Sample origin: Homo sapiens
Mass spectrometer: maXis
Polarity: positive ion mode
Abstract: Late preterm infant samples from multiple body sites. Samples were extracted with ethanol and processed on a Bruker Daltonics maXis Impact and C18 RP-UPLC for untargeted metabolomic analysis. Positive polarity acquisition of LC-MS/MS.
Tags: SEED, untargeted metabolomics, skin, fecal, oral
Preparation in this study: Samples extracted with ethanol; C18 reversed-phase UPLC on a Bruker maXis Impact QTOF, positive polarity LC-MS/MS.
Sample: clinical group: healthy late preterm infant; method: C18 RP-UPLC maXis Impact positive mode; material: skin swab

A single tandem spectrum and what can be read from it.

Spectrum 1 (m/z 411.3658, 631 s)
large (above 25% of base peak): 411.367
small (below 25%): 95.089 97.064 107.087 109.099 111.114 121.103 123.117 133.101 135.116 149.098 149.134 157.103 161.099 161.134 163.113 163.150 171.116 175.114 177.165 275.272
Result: Likely formula C29H46O ([M+H]+, ion C29H47O+). Likely class: Steroids and steroid derivatives. This scan alone may not settle the call. Confidence 0.76.
Ranked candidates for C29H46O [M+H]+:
- Stigmasta-4,6-dien-3-one, CCC(CCC(C)C1CCC2C3C=CC4=CC(=O)CCC4(C)C3CCC12C)C(C)C 35%
- Stigmasta-3,5-dien-7-one, CCC(CCC(C)C1CCC2C3C(=O)C=C4C=CCCC4(C)C3CCC12C)C(C)C 6%
- other 59%
Peak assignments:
- 411.367: C29H47O+ precursor
- 275.272: C20H35+
- 177.165: C13H21+
- 175.114: C12H15O+
- 171.116: C13H15+
- 163.150: C12H19+
- 163.113: C11H15O+
- 161.134: C12H17+
- 157.103: C12H13+
- 149.134: C11H17+
- 149.098: C10H13O+
- 135.116: C10H15+
- 133.101: C10H13+
- 123.117: C9H15+
- 121.103: C9H13+
- 107.087: C8H11+
- 97.064: C6H9O+
